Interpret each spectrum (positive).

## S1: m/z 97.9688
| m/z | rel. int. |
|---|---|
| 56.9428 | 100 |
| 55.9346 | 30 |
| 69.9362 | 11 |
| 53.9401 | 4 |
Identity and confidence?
Likely inorganic or metal-containing ion. (p = 0.80).

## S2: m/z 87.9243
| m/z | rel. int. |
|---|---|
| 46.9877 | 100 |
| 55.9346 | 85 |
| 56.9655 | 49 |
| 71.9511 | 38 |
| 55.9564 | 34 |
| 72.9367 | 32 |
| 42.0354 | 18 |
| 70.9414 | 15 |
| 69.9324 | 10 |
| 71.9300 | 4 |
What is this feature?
Likely inorganic or metal-containing ion. (p = 0.80).

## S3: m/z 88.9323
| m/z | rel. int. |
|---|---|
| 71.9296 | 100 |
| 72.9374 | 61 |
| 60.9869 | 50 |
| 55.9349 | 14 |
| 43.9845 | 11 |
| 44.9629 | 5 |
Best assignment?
Likely inorganic or metal-containing ion. (p = 0.80).

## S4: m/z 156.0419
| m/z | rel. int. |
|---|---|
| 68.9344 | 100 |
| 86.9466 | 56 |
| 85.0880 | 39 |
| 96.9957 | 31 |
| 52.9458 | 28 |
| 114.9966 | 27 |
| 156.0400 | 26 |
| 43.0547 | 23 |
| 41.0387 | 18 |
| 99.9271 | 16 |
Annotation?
Low-mass fragments fit 43.0547 C3H7+, 41.0387 C3H5+.

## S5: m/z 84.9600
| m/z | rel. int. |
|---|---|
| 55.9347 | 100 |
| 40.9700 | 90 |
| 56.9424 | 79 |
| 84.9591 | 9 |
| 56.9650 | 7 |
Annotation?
Likely inorganic or metal-containing ion. (p = 0.80).

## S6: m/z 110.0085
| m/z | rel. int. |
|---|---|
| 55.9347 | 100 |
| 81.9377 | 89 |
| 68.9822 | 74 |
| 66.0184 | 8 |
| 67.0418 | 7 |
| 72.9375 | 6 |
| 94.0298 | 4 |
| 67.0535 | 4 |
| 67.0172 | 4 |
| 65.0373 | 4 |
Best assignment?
Likely inorganic or metal-containing ion. (p = 0.80).

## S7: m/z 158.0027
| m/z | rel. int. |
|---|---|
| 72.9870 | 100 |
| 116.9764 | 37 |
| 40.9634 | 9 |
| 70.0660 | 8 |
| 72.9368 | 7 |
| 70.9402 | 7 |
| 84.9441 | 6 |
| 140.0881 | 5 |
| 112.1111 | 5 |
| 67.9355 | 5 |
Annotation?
Likely inorganic or metal-containing ion. (p = 0.80).

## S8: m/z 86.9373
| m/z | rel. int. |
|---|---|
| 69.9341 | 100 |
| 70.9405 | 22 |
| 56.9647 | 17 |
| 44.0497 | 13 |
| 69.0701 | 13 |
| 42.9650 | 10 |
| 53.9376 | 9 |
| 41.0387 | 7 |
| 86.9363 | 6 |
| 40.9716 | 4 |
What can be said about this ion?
Unassigned.

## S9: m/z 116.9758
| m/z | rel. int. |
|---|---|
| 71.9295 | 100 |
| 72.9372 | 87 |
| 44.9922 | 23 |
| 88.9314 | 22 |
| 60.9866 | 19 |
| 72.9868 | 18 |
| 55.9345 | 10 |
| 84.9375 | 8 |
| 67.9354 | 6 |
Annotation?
Likely inorganic or metal-containing ion. (p = 0.80).

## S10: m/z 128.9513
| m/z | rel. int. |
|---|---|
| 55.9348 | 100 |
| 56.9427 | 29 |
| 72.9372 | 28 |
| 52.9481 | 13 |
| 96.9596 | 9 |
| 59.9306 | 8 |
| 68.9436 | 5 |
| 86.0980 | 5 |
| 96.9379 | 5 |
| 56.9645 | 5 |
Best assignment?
Likely inorganic or metal-containing ion. (p = 0.80).

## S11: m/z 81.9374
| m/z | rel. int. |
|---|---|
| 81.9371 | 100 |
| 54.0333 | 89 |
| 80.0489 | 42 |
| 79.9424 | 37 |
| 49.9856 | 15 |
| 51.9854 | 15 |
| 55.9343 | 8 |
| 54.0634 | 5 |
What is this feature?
Likely inorganic or metal-containing ion. A better scan would help confirm this. (p = 0.78).

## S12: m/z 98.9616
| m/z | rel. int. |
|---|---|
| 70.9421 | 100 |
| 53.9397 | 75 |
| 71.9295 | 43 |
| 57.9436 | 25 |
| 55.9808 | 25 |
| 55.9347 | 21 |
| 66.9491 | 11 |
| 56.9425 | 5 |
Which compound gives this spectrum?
Likely inorganic or metal-containing ion. (p = 0.80).

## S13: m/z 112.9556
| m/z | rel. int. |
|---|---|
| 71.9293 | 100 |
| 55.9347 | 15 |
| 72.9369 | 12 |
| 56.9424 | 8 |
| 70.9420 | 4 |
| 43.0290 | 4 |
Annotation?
Likely inorganic or metal-containing ion. (p = 0.80).

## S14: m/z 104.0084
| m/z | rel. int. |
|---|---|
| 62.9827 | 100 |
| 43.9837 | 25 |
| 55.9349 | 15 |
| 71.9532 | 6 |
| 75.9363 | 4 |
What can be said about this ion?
Likely inorganic or metal-containing ion. (p = 0.80).

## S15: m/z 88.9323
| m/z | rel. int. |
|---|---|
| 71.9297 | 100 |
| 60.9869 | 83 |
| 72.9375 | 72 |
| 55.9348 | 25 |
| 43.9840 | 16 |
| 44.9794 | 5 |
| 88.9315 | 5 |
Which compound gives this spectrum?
Likely inorganic or metal-containing ion. (p = 0.80).

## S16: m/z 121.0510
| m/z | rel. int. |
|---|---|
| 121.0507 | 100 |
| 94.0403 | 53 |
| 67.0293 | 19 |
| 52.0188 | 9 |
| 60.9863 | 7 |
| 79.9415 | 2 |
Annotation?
Fragments: 94.0403 C4H4N3+, 67.0293 C3H3N2+, 52.0188 C3H2N+. [M+H]+ of C5H4N4, probably Purine, c1ncc2nc[nH]c2n1. Likely class: Diazines. (p = 0.80).
Chance of each structure for C5H4N4 [M+H]+: Purine, c1ncc2nc[nH]c2n1 (80%); 4-aminopyrimidine-5-carbonitrile, N#Cc1cncnc1N (4%); 1H-pyrrolo[2,3-d]imidazol-5-imine, N=C1C=c2[nH]cnc2=N1 (3%); other (13%)

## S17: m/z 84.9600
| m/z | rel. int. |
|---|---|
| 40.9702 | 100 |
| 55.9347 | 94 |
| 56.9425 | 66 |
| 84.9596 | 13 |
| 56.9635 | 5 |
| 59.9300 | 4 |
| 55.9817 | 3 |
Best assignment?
Likely inorganic or metal-containing ion. (p = 0.80).

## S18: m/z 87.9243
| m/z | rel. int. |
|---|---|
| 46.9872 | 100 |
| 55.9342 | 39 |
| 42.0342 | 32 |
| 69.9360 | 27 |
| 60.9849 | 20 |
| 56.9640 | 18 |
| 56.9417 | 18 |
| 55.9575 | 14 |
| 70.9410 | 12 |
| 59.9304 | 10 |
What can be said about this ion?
Likely inorganic or metal-containing ion. (p = 0.80).

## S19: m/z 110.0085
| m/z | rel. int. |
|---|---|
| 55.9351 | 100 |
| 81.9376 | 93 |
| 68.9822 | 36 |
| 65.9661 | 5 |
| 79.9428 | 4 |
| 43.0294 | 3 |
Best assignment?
Likely inorganic or metal-containing ion. (p = 0.80).

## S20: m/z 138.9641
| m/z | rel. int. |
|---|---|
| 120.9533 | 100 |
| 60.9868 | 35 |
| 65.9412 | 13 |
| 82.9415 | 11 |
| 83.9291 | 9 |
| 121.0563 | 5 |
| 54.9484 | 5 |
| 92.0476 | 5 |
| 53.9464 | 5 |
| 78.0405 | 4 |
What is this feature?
Likely inorganic or metal-containing ion. (p = 0.80).

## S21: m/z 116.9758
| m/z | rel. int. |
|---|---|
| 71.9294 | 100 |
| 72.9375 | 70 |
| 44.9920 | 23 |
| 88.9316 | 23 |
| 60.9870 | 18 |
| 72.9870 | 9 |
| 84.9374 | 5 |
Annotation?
Likely inorganic or metal-containing ion. (p = 0.80).

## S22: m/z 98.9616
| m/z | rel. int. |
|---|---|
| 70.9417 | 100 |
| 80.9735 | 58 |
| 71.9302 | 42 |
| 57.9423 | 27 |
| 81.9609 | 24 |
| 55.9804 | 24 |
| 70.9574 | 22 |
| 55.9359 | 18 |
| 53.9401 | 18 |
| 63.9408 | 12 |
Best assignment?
Likely inorganic or metal-containing ion. (p = 0.80).

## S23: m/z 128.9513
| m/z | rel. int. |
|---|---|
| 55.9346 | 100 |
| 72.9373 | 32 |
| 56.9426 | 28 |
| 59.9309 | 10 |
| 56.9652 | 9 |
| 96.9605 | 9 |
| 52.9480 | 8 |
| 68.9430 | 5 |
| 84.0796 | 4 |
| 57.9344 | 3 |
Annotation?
Likely inorganic or metal-containing ion. (p = 0.80).

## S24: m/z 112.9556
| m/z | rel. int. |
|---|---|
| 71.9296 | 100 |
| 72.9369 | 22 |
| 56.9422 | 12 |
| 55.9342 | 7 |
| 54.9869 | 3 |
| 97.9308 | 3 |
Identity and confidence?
Likely inorganic or metal-containing ion. (p = 0.80).

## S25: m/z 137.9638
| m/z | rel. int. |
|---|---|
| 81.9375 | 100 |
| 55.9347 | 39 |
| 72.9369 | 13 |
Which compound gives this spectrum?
Likely inorganic or metal-containing ion. (p = 0.80).

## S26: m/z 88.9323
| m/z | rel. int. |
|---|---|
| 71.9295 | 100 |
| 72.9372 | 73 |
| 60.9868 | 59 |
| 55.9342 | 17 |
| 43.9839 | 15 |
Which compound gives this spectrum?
Likely inorganic or metal-containing ion. (p = 0.80).

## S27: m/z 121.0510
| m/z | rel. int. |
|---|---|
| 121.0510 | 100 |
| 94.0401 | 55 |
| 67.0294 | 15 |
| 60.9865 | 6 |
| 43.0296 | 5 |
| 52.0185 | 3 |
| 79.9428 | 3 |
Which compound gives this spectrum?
Main product ions: 94.0401 C4H4N3+, 67.0294 C3H3N2+, 52.0185 C3H2N+. [M+H]+ of C5H4N4, probably Purine, c1ncc2nc[nH]c2n1. (p = 0.80).
Chance of each structure for C5H4N4 [M+H]+: Purine, c1ncc2nc[nH]c2n1 (80%); 4-aminopyrimidine-5-carbonitrile, N#Cc1cncnc1N (4%); 1H-pyrrolo[2,3-d]imidazol-5-imine, N=C1C=c2[nH]cnc2=N1 (3%); other (13%)

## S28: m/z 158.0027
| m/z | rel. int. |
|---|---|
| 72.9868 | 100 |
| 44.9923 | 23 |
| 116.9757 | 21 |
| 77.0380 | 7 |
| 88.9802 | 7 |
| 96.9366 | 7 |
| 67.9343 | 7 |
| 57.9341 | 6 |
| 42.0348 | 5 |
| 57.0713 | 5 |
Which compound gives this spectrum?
Likely inorganic or metal-containing ion. (p = 0.80).

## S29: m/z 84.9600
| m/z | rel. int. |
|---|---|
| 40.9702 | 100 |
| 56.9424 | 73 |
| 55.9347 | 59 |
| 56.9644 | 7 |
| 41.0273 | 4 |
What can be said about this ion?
Likely inorganic or metal-containing ion. (p = 0.80).

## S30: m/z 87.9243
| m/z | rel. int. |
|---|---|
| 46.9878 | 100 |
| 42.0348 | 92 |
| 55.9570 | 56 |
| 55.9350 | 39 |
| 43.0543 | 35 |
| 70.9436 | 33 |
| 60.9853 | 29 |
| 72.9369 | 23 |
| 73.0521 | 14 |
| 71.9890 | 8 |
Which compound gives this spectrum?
Likely inorganic or metal-containing ion. (p = 0.80).

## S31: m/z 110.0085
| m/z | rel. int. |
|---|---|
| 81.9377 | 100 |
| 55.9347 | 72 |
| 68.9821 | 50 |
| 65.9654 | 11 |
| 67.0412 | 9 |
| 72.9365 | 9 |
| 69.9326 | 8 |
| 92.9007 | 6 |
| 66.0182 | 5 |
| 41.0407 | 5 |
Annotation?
Likely inorganic or metal-containing ion. (p = 0.80).

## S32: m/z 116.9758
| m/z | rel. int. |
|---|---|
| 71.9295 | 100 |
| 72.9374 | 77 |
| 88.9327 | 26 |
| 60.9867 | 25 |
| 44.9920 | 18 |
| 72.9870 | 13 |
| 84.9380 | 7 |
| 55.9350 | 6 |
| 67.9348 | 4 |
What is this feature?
Likely inorganic or metal-containing ion. (p = 0.80).

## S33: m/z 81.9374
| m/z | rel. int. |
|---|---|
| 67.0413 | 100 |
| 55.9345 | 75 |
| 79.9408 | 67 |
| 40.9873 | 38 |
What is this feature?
Likely inorganic or metal-containing ion. (p = 0.80).

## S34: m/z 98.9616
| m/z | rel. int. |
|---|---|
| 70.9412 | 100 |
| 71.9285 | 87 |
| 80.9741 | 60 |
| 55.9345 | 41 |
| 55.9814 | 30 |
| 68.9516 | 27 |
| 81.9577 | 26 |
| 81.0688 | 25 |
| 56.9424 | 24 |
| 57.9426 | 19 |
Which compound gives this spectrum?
Likely inorganic or metal-containing ion. (p = 0.80).

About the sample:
Organism: Homo sapiens
Acquired on: 6545 Q-TOF LC/MS
Dose: 40 uL injection
Title: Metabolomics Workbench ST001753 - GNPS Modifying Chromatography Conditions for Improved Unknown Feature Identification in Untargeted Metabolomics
